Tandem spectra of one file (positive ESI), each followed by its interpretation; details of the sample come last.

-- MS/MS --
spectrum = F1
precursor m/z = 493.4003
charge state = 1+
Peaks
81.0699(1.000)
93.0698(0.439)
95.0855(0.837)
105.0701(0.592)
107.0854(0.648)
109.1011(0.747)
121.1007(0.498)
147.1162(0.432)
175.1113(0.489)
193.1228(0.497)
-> Low-mass fragments fit 147.1162 C11H15+, 109.1011 C8H13+, 107.0854 C8H11+, 105.0701 C8H9+, 95.0855 C7H11+, 93.0698 C7H9+, 81.0699 C6H9+. Tentative formulas, best first: C29H53N2O4+ (90% of fragment height); C32H54NaO2+ (90% of fragment height). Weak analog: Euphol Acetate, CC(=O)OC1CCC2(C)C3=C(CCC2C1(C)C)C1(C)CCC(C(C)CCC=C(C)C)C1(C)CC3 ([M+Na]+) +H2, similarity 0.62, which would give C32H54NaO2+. tR 464 s.

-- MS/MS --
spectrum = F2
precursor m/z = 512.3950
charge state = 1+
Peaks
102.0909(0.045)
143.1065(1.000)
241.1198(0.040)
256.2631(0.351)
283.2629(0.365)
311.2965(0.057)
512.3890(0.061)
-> Low-mass fragments fit 143.1065 C8H15O2+. Tentative formulas, best first: C29H54NO6+ (82% of fragment height). tR 481 s.

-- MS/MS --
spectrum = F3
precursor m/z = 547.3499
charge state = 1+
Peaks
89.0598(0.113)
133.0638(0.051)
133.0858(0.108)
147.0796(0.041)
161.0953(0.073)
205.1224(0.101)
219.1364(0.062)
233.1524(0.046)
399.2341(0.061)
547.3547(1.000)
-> Low-mass fragments fit 133.0858 C6H13O3+, 89.0598 C4H9O2+. tR 437 s.

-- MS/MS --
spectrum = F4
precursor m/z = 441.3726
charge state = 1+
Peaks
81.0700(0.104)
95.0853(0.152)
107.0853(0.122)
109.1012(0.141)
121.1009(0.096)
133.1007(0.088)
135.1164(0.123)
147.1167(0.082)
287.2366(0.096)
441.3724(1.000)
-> Ion C30H49O2+, likely [M+H]+ of C30H48O2; structure open. Class: Prenol lipids. (p = 0.80). tR 484 s.
Ranked candidates: Soyaspongenol C, CC1(C)C=CC2(C)CCC3(C)C(=CCC4C5(C)CCC(O)C(C)(CO)C5CCC43C)C2C1 as [M+H]+ 0.28 | soyasapogenol B, CC1(C)CC(O)C2(C)CCC3(C)C(=CCC4C5(C)CCC(O)C(C)(CO)C5CCC43C)C2C1 as [M+H-H2O]+ 0.08 | CC1C(=O)CCC2C1(C)CCC1C2(C)CCC2(C)C3CC(C)(CO)CCC3(CO)CCC12C as [M+H-H2O]+ 0.03 | not listed 0.61
Peak assignments: 81.0700 C6H9+ | 95.0853 C7H11+ | 107.0853 C8H11+ | 109.1012 C8H13+ | 133.1007 C10H13+ | 135.1164 C10H15+ | 147.1167 C11H15+ | 287.2366 C20H31O+ | 441.3724 precursor

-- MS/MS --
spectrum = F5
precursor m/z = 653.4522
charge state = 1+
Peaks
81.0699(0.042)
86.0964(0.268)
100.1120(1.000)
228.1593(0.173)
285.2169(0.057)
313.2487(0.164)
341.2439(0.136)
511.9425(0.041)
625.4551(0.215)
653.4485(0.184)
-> Low-mass fragments fit 100.1120 C6H14N+, 86.0964 C5H12N+. Tentative formulas, best first: C39H61N2O6+ (84% of fragment height). tR 427 s.

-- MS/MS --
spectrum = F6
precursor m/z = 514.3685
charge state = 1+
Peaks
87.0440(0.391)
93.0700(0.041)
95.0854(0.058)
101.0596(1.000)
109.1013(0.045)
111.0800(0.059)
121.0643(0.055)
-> Low-mass fragments fit 121.0643 C8H9O+, 111.0800 C7H11O+, 101.0596 C5H9O2+, 95.0854 C7H11+, 87.0440 C4H7O2+. Tentative formulas, best first: C35H48NO2+ (88% of fragment height). tR 439 s.

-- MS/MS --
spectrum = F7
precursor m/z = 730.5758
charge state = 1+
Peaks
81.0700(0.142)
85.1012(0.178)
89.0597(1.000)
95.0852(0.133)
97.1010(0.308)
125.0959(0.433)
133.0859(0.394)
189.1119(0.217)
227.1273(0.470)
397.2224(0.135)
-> Low-mass fragments fit 133.0859 C6H13O3+, 97.1010 C7H13+, 95.0852 C7H11+, 89.0597 C4H9O2+, 85.1012 C6H13+, 81.0700 C6H9+. tR 450 s.

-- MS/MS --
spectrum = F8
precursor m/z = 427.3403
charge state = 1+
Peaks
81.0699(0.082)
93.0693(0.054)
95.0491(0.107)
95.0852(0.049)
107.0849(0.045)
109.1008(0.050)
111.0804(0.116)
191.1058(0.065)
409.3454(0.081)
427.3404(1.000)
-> Tentative composition C23H48NaO5+. Another ion of the same compound would help confirm this. (p = 0.51). tR 461 s.
Peak assignments: 81.0699 C6H9+ | 93.0693 C7H9+ | 95.0491 C6H7O+ | 95.0852 C7H11+ | 107.0849 C8H11+ | 109.1008 C8H13+ | 111.0804 C7H11O+ | 427.3404 precursor

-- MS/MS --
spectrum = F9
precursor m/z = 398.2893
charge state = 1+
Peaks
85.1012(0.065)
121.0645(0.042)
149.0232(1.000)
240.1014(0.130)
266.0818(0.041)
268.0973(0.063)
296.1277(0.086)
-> Tentative composition C22H40NO5+. (p = 0.55). tR 424 s.
Peak assignments: 85.1012 C6H13+ | 121.0645 C8H9O+ | 149.0232 C8H5O3+

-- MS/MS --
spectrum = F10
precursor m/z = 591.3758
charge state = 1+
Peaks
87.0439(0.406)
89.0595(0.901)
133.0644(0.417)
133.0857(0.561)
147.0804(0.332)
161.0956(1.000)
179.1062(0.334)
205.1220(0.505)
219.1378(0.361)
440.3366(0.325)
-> Low-mass fragments fit 133.0857 C6H13O3+, 89.0595 C4H9O2+, 87.0439 C4H7O2+. Tentative formulas, best first: C31H51N4O7+ (100% of fragment height). tR 434 s.

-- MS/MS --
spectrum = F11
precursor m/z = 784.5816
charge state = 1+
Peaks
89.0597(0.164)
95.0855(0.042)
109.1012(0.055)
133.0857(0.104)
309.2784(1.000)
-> Low-mass fragments fit 133.0857 C6H13O3+, 109.1012 C8H13+, 89.0597 C4H9O2+. tR 454 s.

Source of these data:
Source given for the study: Homo sapiens
Acquired on: Q Exactive
Setting: house
Material: surface swab
Extract: ethanol
Project: Homechem LCMS data
Tags: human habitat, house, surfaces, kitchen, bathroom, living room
